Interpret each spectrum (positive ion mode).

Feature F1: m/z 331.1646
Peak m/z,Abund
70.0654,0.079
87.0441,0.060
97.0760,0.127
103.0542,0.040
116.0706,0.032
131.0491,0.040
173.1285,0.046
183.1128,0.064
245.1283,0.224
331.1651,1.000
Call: Ion C18H23N2O4+, likely [M+H]+ of C18H22N2O4; structure open. This scan alone may not settle the call. Retention 165 s.

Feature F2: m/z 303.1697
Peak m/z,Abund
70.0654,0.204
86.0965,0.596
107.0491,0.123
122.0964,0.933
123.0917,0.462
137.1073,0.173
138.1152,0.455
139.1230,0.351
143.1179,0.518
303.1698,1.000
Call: Best ion formula, uncertain: C17H23N2O3+. This ion alone may not settle the call. Retention 167 s.

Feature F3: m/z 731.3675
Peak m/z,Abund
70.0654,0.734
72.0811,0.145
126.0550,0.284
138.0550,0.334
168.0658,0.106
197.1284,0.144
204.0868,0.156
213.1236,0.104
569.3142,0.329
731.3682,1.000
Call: Formula candidates: C45H51N2O7+ (score 0.09, explains 100%). Losses from the precursor: C6H10O5 to 569.3142. Fragments with one fitting formula: 168.0658 C8H10NO3+, 138.0550 C7H8NO2+, 126.0550 C6H8NO2+, 72.0811 C4H10N+, 70.0654 C4H8N+. Often a marker: 70.0654 (proline immonium); isomers are possible. Retention 168 s.

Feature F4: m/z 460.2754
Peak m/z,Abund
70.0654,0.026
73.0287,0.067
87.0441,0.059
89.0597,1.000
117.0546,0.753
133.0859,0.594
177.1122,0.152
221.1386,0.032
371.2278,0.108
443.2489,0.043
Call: [M+NH4]+ of C19H38O11, probably COC(=O)COCCOCCOCCOCCOCCOCCOCCOCCO. Class: Carboxylic acids and derivatives. Retention 168 s.
Ranked candidates for C19H38O11 [M+NH4]+: COC(=O)COCCOCCOCCOCCOCCOCCOCCOCCO: 0.72; O=C(O)CCOCCOCCOCCOCCOCCOCCOCCOCCO: 0.05; not listed: 0.23

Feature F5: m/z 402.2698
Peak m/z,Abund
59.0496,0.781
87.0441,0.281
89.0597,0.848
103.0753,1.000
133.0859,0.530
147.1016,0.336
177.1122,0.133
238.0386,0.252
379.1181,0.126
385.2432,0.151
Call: [M+NH4]+ of C17H36O9; best candidate, uncertain: COCCOCCOCCOCCOCCOCCOCCOCCO. Class: Organooxygen compounds. Retention 168 s.
Ranked candidates for C17H36O9 [M+NH4]+: COCCOCCOCCOCCOCCOCCOCCOCCO: 0.67; not listed: 0.33

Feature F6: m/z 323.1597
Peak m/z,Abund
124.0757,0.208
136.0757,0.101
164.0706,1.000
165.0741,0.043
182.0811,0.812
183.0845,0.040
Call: Best ion formula, uncertain: C16H23N2O5+. Retention 169 s.

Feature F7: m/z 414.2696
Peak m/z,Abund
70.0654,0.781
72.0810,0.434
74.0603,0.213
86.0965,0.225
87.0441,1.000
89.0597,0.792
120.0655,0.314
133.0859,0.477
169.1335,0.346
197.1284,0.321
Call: Best ion formula, uncertain: C18H40NO9+. Retention 169 s.

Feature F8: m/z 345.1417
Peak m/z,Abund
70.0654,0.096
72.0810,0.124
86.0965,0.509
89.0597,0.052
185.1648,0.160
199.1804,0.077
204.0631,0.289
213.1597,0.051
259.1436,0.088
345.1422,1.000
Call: Formula candidates: C16H22N2NaO5+ (score 0.30, explains 85%). Fragments with one fitting formula: 89.0597 C4H9O2+, 86.0965 C5H12N+, 72.0810 C4H10N+, 70.0654 C4H8N+. Often a marker: 86.0965 (leucine or isoleucine immonium), 70.0654 (proline immonium); isomers are possible. Retention 170 s.

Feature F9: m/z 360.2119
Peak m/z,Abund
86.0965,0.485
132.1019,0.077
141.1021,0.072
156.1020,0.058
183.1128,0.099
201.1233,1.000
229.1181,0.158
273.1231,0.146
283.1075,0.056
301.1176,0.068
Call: [M+H]+ of C16H29N3O6; a weak lead is Asp-Leu-Ile, CCC(C)C(NC(=O)C(CC(C)C)NC(=O)C(N)CC(=O)O)C(=O)O or something close to it. Class: Polypeptides. Retention 170 s.
Ranked candidates for C16H29N3O6 [M+H]+: Asp-Ile-Ile, CCC(C)C(NC(=O)C(NC(=O)C(N)CC(=O)O)C(C)CC)C(=O)O: 0.11; Asp-Leu-Ile, CCC(C)C(NC(=O)C(CC(C)C)NC(=O)C(N)CC(=O)O)C(=O)O: 0.08; Asp-Leu-Leu, CC(C)CC(NC(=O)C(CC(C)C)NC(=O)C(N)CC(=O)O)C(=O)O: 0.07; Asp-Ile-Leu, CCC(C)C(NC(=O)C(N)CC(=O)O)C(=O)NC(CC(C)C)C(=O)O: 0.07; not listed: 0.67

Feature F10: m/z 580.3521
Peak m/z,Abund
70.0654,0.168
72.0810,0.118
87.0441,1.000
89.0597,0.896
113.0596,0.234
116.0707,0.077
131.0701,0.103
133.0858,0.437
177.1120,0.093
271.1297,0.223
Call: Ion C24H54NO14+, likely [M+NH4]+ of C24H50O14; structure open. Class: Organooxygen compounds. Retention 170 s.
Ranked candidates for C24H50O14 [M+NH4]+: OCCOCCOCCOCCOCCOCCOOCCOCCOCCOCCOCCOCCO: 0.19; OCCOCCOCCOCCOCCOCCOCCOCCOCCOCCOCCOCCOO: 0.05; not listed: 0.76

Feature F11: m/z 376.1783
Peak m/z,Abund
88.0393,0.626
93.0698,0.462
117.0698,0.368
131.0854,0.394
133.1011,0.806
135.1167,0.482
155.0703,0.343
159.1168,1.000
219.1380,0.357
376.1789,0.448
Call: Peaks explained: 159.1168 C12H15+, 135.1167 C10H15+, 93.0698 C7H9+, 88.0393 C3H6NO2+. Best ion formula, uncertain: C17H30NO6S+. Retention 170 s.

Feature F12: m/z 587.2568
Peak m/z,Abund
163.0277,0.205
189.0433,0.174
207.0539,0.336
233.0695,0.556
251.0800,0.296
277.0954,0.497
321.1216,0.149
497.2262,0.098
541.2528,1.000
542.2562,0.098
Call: Losses from the precursor: CH2O2 to 541.2528. Retention 171 s.

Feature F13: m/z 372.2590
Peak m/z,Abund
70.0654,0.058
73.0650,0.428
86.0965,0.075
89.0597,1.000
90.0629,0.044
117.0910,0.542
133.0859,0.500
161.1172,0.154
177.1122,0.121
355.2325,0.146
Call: [M+NH4]+ of C16H34O8, probably CCOCCOCCOCCOCCOCCOCCOCCO. Class: Organooxygen compounds. Retention 175 s.
Ranked candidates for C16H34O8 [M+NH4]+: CCOCCOCCOCCOCCOCCOCCOCCO: 0.72; not listed: 0.28

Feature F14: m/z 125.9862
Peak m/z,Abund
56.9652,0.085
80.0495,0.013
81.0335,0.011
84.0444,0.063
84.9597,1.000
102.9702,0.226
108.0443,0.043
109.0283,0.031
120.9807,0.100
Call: Probably not a sample metabolite as such: calcium adduct ion, CaC3H4NO2+. Retention 175 s.

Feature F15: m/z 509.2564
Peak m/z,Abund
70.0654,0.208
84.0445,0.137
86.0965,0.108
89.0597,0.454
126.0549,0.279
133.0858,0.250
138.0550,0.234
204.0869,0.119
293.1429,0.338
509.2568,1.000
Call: Fragments with one fitting formula: 138.0550 C7H8NO2+, 126.0549 C6H8NO2+, 89.0597 C4H9O2+, 86.0965 C5H12N+, 84.0445 C4H6NO+, 70.0654 C4H8N+. Often a marker: 89.0597 (polyethylene glycol unit), 86.0965 (leucine or isoleucine immonium), 84.0445 (glutamate or glutamine fragment); isomers are possible. Retention 176 s.

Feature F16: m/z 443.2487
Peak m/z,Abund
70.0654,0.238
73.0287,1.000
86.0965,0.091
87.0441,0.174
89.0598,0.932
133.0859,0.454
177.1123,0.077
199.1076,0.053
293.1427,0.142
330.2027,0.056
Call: Formula candidates: C20H35N4O7+ (score 0.09, explains 94%). Fragments with one fitting formula: 89.0598 C4H9O2+, 87.0441 C4H7O2+, 86.0965 C5H12N+, 73.0287 C3H5O2+, 70.0654 C4H8N+. Often a marker: 89.0598 (polyethylene glycol unit), 70.0654 (proline immonium); isomers are possible. Retention 176 s.

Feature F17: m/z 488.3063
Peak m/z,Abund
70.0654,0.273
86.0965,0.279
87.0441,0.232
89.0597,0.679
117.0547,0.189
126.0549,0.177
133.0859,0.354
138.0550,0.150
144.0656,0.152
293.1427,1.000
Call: Peaks explained: 89.0597 C4H9O2+, 86.0965 C5H12N+. Best ion formula, uncertain: C21H46NO11+. Retention 177 s.
Ranked candidates for C21H45NO11 [M+H]+: NCOCCOCCOCCOCCOCCOCCOCCOCCOCCOCCO: 0.38; not listed: 0.62

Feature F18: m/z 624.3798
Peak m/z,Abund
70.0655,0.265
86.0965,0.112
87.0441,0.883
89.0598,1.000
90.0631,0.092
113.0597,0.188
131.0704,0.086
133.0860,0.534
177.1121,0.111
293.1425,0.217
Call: Best ion formula, uncertain: C26H58NO15+. This ion alone may not settle the call. Retention 177 s.

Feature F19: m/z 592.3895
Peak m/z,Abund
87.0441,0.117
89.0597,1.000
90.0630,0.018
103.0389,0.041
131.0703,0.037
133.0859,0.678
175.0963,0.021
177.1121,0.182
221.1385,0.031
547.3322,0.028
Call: Assigned ions: 177.1121 C8H17O4+, 89.0597 C4H9O2+. Ion C26H58NO13+, likely [M+NH4]+ of C26H54O13; structure open. Class: Organooxygen compounds. Retention 177 s.
Ranked candidates for C26H54O13 [M+NH4]+: CCOCCOCCOCCOCCOCCOCCOCCOCCOCCOCCOCCOCCO: 0.43; OCCOCCOCCOCCOCCOCCCCOCCOCCOCCOCCOCCOCCO: 0.05; not listed: 0.52

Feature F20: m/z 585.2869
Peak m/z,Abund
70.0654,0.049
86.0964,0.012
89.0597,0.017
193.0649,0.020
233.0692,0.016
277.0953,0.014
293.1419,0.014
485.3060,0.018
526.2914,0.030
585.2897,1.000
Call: Fragments with one fitting formula: 89.0597 C4H9O2+, 86.0964 C5H12N+, 70.0654 C4H8N+. Often a marker: 89.0597 (polyethylene glycol unit), 86.0964 (leucine or isoleucine immonium), 70.0654 (proline immonium); isomers are possible. Retention 177 s.

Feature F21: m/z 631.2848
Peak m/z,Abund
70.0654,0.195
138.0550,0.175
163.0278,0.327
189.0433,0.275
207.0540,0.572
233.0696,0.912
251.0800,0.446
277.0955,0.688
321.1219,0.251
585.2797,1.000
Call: Losses from the precursor: CH2O2 to 585.2797. Fragments with one fitting formula: 138.0550 C7H8NO2+, 70.0654 C4H8N+. Often a marker: 70.0654 (proline immonium); isomers are possible. Retention 178 s.

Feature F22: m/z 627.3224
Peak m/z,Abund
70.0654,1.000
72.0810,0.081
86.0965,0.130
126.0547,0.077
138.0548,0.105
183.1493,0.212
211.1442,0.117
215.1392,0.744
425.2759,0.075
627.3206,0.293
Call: Fragments with one fitting formula: 138.0548 C7H8NO2+, 126.0547 C6H8NO2+, 86.0965 C5H12N+, 72.0810 C4H10N+, 70.0654 C4H8N+. Often a marker: 70.0654 (proline immonium); isomers are possible. Retention 180 s.

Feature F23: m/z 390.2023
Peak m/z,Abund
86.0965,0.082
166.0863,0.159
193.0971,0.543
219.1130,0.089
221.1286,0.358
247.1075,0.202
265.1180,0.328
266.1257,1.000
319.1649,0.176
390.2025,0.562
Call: Best ion formula, uncertain: C20H28N3O5+. This ion alone may not settle the call. Retention 180 s.

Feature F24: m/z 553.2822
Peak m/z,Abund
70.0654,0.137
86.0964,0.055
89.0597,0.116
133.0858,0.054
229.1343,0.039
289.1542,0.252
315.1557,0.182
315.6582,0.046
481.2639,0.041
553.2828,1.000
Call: Fragments with one fitting formula: 89.0597 C4H9O2+, 86.0964 C5H12N+, 70.0654 C4H8N+. Often a marker: 89.0597 (polyethylene glycol unit), 86.0964 (leucine or isoleucine immonium), 70.0654 (proline immonium); isomers are possible. Retention 182 s.

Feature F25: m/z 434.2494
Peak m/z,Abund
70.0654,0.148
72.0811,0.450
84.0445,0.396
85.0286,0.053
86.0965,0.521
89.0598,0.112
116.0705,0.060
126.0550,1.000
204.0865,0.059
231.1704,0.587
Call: Ion C19H36N3O8+, likely [M+H]+ of C19H35N3O8; structure open. Retention 182 s.

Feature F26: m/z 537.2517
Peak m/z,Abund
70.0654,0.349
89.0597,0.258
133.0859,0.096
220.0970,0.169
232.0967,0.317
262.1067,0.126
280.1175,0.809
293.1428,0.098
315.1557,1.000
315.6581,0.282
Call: Fragments with one fitting formula: 89.0597 C4H9O2+, 70.0654 C4H8N+. Often a marker: 89.0597 (polyethylene glycol unit), 70.0654 (proline immonium); isomers are possible. Retention 182 s.

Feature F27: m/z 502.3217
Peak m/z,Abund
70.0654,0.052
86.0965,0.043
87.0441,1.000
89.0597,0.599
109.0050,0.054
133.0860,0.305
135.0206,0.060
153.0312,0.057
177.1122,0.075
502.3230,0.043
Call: The ion is C22H48NO11+. Class: Organooxygen compounds. Retention 185 s.
Ranked candidates: NCCOCCOCCOCCOCCOCCOCCOCCOCCOCCOCCO as [M+H]+: 0.24; C=COCCOCCOCCOCCOCCOCCOCCOCCOCCOCCO as [M+NH4]+: 0.16; CC(C)(C)OC(=O)COCCOCCOCCOCCOCCOCCOCCOCCO as [M+NH4]+: 0.04; CCOCCOCCOCCOCCOCCOCCOCCOCCOCCOC(C)=O as [M+NH4]+: 0.04; CCOCCOCCOCCOCCOCCOCCOCCOCCOCCC(=O)OC as [M+NH4]+: 0.03; not listed: 0.49

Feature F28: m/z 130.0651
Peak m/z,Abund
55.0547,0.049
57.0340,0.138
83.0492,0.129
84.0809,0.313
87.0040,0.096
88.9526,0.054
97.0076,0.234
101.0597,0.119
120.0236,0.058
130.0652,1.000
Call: Best ion formula, uncertain: C9H8N+. This scan alone may not settle the call. Retention 186 s.

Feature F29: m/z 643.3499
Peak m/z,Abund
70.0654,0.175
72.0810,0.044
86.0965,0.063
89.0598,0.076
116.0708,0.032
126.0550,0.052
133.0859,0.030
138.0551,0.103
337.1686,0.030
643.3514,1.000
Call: Fragments with one fitting formula: 138.0551 C7H8NO2+, 126.0550 C6H8NO2+, 116.0708 C5H10NO2+, 89.0598 C4H9O2+, 86.0965 C5H12N+, 72.0810 C4H10N+, 70.0654 C4H8N+. Often a marker: 89.0598 (polyethylene glycol unit), 86.0965 (leucine or isoleucine immonium), 70.0654 (proline immonium); isomers are possible. Retention 187 s.

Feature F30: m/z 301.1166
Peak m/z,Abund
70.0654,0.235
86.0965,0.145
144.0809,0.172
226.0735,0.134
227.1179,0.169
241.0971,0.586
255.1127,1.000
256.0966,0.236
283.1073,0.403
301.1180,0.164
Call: Ion C16H17N2O4+, likely [M+H]+ of C16H16N2O4; structure open. Retention 187 s.

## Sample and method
Sample origin: Homo sapiens
Instrument: Q Exactive
Study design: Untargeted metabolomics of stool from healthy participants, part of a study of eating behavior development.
Extract: ethanol-water (9:1)
Clinical group: healthy
Method: C18 RP-UHPLC, Q Exactive, positive mode
Material: stool
Data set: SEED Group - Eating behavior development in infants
